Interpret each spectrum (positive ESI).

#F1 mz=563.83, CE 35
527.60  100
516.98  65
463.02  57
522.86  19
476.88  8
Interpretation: Reads as inorganic or metal-containing ion. Confidence 0.65. RT = 30.6 min

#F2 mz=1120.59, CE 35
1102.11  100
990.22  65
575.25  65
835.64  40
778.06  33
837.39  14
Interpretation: Best ion formula, uncertain: C54H90NO23+. RT = 29.2 min

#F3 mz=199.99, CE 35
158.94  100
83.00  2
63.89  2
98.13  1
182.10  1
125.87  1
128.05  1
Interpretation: Reads as inorganic or metal-containing ion. Confidence 0.65. RT = 29.2 min

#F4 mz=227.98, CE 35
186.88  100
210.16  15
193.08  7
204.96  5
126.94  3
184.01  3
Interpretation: Reads as inorganic or metal-containing ion. Confidence 0.65. RT = 30.3 min

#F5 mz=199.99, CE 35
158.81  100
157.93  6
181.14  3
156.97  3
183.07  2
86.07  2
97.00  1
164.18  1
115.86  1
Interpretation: Reads as inorganic or metal-containing ion. Confidence 0.65. RT = 29.3 min

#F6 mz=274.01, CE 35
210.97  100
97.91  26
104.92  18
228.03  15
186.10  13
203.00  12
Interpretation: Reads as inorganic or metal-containing ion. Confidence 0.65. RT = 30.5 min

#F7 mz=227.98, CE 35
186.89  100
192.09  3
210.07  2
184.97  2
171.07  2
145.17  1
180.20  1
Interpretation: Reads as inorganic or metal-containing ion. Confidence 0.65. RT = 29.3 min

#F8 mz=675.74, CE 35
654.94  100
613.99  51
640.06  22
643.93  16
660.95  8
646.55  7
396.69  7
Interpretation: Reads as inorganic or metal-containing ion. Confidence 0.65. RT = 30.5 min

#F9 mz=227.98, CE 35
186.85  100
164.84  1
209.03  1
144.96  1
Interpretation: Reads as inorganic or metal-containing ion. Confidence 0.65. RT = 30.2 min

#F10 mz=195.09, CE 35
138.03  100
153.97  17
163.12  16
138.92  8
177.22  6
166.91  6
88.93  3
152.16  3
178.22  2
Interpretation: Best ion formula, uncertain: C8H11N4O2+. Confidence 0.58. RT = 29.2 min

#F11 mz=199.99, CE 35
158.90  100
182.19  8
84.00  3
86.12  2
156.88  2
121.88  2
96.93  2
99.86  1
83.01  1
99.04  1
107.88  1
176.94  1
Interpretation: Reads as inorganic or metal-containing ion. Confidence 0.65. RT = 28.8 min

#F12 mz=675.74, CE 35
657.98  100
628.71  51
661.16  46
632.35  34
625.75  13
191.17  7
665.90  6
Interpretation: Reads as inorganic or metal-containing ion. Confidence 0.65. RT = 28.4 min

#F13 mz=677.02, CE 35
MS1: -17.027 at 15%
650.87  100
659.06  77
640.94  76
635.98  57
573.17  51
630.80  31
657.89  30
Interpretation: Reads as inorganic or metal-containing ion. Confidence 0.65. RT = 30.1 min

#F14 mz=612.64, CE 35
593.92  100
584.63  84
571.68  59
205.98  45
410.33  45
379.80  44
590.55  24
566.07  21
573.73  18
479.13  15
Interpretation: Reads as inorganic or metal-containing ion. Confidence 0.65. RT = 29.1 min

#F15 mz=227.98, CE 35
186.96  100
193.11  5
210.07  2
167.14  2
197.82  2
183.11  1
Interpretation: Reads as inorganic or metal-containing ion. Confidence 0.65. RT = 29.7 min

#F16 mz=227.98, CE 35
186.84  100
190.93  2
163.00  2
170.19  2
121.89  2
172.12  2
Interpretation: Reads as inorganic or metal-containing ion. Confidence 0.65. RT = 28.8 min

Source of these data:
MS platform: LTQ-FT (Thermo Fisher Scientific)
Run details: blank or medium control
Study: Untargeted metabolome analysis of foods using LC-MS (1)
